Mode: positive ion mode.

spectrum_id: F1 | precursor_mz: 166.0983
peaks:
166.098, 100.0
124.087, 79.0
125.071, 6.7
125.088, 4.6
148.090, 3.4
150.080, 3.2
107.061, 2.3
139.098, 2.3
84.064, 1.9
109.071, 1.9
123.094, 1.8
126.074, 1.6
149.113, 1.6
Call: Likely formula C8H11N3O ([M+H]+, ion C8H12N3O+). A better scan would help confirm this. (p = 0.92). tR 9.5 min.
Fragment ions: m/z 166.098 precursor; m/z 125.071 C6H9N2O+; m/z 124.087 C6H10N3+
Chance of each structure for C8H11N3O [M+H]+: N-(4,6-dimethylpyrimidin-2-yl)acetamide, CC(=O)Nc1nc(C)cc(C)n1 0.30; not listed 0.70

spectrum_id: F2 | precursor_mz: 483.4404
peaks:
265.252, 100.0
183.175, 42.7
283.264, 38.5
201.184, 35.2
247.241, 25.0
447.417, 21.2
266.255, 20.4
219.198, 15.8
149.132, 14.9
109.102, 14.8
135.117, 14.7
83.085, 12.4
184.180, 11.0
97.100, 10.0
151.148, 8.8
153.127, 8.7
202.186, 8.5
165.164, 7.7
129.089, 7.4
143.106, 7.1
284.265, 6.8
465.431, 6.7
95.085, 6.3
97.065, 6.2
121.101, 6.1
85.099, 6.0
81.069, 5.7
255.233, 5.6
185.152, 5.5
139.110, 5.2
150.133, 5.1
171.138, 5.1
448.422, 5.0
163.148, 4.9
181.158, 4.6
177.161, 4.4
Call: [M+H]+ of C30H58O4; a weak lead is 12-dodecanoyloxyoctadecanoic acid, CCCCCCCCCCCC(=O)OC(CCCCCC)CCCCCCCCCCC(=O)O or something close to it. Class: Fatty Acyls. (p = 0.52). tR 9.5 min.
Fragment ions: m/z 465.431 C30H57O3+; m/z 447.417 C30H55O2+; m/z 283.264 C18H35O2+; m/z 265.252 C18H33O+; m/z 255.233 C16H31O2+; m/z 247.241 C18H31+; m/z 219.198 C12H27O3+; m/z 201.184 C12H25O2+; m/z 185.152 C11H21O2+; m/z 183.175 C12H23O+; m/z 181.158 C12H21O+; m/z 171.138 C10H19O2+; m/z 165.164 C12H21+; m/z 163.148 C12H19+; m/z 153.127 C10H17O+; m/z 151.148 C11H19+; m/z 149.132 C11H17+; m/z 143.106 C8H15O2+; m/z 135.117 C10H15+; m/z 121.101 C9H13+; m/z 109.102 C8H13+; m/z 97.100 C7H13+; m/z 97.065 C6H9O+; m/z 95.085 C7H11+; m/z 83.085 C6H11+; m/z 81.069 C6H9+
Chance of each structure for C30H58O4 [M+H]+: FAHFA 30:0, CCCCCCCCCCCC(=O)OC(CCCCCCCCC)CCCCCCCC(=O)O 0.10; 12-dodecanoyloxyoctadecanoic acid, CCCCCCCCCCCC(=O)OC(CCCCCC)CCCCCCCCCCC(=O)O 0.10; 10-dodecanoyloxyoctadecanoic acid, CCCCCCCCCCCC(=O)OC(CCCCCCCC)CCCCCCCCC(=O)O 0.04; not listed 0.76

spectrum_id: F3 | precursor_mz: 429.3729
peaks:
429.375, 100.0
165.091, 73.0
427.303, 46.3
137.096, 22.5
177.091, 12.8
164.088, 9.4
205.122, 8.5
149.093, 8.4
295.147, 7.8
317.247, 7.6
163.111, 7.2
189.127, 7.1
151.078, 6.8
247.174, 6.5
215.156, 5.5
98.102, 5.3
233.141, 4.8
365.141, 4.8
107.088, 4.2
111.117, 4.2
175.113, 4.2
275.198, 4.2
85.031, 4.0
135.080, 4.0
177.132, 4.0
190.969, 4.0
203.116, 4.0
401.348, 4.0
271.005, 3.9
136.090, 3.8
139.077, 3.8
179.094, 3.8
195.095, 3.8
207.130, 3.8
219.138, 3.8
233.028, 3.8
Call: Best ion formula, uncertain: C29H49O2+. (p = 0.89). tR 9.5 min.
Fragment ions: m/z 429.375 precursor; m/z 317.247 C21H33O2+; m/z 219.138 C14H19O2+; m/z 205.122 C13H17O2+; m/z 189.127 C13H17O+; m/z 177.091 C11H13O2+; m/z 175.113 C12H15O+; m/z 165.091 C10H13O2+; m/z 163.111 C11H15O+; m/z 139.077 C8H11O2+; m/z 137.096 C9H13O+; m/z 135.080 C9H11O+; m/z 111.117 C8H15+

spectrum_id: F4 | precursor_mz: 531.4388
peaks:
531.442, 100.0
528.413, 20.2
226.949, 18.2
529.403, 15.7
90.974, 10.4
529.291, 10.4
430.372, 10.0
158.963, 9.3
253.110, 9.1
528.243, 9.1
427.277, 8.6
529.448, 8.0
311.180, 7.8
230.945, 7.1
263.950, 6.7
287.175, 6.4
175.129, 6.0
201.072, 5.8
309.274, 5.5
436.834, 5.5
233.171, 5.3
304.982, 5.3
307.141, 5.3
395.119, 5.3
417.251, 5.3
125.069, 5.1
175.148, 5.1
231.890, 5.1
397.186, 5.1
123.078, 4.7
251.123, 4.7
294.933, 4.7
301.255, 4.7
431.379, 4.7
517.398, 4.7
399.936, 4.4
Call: Best ion formula, uncertain: C32H60NaO4+. This ion alone may not settle the call. tR 9.5 min.

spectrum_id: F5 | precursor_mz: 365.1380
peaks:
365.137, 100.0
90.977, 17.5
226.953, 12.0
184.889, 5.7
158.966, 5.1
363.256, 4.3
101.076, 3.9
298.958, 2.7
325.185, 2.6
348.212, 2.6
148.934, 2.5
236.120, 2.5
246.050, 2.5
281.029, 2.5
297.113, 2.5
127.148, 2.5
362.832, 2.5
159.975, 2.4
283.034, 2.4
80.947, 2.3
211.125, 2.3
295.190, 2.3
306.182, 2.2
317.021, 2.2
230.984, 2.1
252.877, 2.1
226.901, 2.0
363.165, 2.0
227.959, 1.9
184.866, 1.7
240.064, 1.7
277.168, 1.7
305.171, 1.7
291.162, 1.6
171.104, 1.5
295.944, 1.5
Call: Best ion formula, uncertain: C20H22NaO5+. A better scan would help confirm this. tR 9.6 min.

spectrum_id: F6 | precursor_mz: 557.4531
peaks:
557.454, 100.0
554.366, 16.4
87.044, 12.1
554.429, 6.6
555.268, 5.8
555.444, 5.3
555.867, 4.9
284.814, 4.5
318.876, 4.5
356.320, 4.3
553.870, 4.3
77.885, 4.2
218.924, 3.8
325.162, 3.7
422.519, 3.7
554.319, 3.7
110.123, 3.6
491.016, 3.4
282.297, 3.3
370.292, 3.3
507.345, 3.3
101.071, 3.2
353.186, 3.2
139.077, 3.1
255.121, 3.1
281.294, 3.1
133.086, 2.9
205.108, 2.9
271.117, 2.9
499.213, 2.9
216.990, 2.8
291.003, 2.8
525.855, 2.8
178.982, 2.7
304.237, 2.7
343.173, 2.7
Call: Best ion formula, uncertain: C34H62NaO4+. This ion alone may not settle the call. tR 9.6 min.

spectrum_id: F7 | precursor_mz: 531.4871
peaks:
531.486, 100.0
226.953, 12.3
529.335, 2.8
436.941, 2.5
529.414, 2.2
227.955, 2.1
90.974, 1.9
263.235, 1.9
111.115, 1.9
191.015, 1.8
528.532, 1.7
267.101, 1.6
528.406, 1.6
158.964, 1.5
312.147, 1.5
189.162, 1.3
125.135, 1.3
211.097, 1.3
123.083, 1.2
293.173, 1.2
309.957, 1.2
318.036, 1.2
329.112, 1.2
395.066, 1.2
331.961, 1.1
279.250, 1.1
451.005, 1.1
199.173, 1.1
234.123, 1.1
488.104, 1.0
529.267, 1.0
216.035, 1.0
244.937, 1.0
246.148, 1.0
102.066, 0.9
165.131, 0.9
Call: The ion is C32H64N2NaO2+. This ion alone may not settle the call. tR 9.6 min.

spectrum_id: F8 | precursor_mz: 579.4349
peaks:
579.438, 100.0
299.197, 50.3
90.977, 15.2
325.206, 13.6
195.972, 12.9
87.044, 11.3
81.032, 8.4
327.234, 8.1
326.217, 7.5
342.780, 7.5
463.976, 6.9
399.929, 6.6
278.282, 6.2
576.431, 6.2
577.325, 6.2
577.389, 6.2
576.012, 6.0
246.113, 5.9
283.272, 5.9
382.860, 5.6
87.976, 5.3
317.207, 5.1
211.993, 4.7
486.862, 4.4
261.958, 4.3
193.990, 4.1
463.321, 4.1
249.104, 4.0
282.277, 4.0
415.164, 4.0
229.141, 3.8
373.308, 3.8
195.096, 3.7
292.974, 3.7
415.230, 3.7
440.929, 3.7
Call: Best ion formula, uncertain: C36H60NaO4+. A better scan would help confirm this. tR 9.6 min.

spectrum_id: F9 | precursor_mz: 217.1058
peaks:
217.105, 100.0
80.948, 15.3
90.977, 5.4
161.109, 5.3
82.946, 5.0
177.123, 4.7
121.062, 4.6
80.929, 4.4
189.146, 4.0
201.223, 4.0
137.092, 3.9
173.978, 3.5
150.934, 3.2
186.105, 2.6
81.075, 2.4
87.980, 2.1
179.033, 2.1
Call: Likely inorganic or metal-containing ion. A better scan would help confirm this. (p = 0.78). tR 9.6 min.

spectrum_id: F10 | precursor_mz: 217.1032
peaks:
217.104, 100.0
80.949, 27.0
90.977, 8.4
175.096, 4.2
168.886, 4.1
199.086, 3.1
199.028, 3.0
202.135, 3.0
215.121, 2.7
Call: Likely inorganic or metal-containing ion. A better scan would help confirm this. (p = 0.61). tR 9.6 min.

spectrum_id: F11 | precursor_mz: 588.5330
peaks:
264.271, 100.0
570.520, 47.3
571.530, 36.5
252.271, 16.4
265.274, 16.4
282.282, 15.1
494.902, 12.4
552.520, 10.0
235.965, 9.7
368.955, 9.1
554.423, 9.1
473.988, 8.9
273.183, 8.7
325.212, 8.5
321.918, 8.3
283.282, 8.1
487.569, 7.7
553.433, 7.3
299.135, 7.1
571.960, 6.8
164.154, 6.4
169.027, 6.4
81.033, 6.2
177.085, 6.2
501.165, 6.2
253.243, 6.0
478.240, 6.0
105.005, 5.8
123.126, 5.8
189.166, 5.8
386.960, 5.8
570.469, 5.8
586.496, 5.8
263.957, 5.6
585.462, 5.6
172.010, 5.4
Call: A weak lead: Cer 38:4;O2, C38H69NO3, [M+H]+. (p = 0.64). tR 9.6 min.
Fragment ions: m/z 570.520 C38H68NO2+; m/z 552.520 C38H66NO+; m/z 282.282 C18H36NO+; m/z 273.183 C18H25O2+; m/z 264.271 C18H34N+; m/z 252.271 C17H34N+; m/z 189.166 C14H21+; m/z 81.033 C5H5O+

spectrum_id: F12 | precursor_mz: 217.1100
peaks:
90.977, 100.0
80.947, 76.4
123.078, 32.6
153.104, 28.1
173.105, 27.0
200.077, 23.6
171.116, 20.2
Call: Likely inorganic or metal-containing ion. A better scan would help confirm this. (p = 0.77). tR 9.7 min.

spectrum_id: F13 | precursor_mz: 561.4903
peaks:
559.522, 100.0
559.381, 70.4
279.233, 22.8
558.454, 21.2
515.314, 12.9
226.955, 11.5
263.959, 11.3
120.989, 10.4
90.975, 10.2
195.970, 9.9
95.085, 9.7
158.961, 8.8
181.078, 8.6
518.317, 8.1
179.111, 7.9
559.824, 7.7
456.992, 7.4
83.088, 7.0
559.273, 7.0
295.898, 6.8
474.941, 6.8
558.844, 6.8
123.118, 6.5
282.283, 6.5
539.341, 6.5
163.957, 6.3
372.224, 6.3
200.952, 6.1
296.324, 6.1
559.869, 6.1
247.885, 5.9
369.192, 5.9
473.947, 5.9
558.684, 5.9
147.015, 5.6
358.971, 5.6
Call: Best ion formula, uncertain: C36H65O4+. A better scan would help confirm this. tR 9.7 min.

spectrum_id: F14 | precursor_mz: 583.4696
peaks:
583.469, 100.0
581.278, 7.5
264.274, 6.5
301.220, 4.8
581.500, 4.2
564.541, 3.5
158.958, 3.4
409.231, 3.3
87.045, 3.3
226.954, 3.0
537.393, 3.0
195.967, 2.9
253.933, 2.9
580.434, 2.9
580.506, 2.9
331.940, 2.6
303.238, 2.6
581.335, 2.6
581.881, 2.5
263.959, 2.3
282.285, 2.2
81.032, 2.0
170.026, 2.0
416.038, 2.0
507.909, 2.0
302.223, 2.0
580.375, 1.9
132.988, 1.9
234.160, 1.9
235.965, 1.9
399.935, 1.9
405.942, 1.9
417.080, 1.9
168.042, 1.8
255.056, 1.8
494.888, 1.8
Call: The ion is C36H64NaO4+. This ion alone may not settle the call. tR 9.7 min.

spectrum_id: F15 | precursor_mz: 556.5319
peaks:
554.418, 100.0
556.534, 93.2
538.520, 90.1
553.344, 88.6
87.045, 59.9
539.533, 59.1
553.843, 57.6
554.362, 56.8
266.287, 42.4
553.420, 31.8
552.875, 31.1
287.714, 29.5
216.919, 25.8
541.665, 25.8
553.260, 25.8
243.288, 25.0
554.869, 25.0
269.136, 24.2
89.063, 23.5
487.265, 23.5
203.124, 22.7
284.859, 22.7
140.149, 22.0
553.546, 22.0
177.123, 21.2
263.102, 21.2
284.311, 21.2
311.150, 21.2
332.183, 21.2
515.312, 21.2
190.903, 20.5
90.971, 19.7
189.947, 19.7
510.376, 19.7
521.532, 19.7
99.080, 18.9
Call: The ion is C34H70NO4+. A better scan would help confirm this. Some main peaks are unassigned, so the spectrum may be mixed. tR 9.7 min.

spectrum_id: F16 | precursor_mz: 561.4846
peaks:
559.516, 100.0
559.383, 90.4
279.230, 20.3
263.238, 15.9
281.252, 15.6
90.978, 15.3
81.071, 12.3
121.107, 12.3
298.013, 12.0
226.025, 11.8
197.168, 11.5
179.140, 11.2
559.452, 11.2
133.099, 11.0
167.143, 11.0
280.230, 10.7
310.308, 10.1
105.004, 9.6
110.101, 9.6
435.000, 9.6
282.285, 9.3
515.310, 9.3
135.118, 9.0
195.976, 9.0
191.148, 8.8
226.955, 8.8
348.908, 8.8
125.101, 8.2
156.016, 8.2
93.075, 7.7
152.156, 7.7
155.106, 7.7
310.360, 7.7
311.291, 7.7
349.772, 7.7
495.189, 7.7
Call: Best ion formula, uncertain: C36H65O4+. A better scan would help confirm this. tR 9.7 min.

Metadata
Organism or sample type: Homo sapiens
Acquired on: impact
Extract: ethanol-water (9:1)
Material: feces
Method: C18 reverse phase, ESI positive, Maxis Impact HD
Time: day 0
Clinical group: healthy
Project: Malawi Legume Study
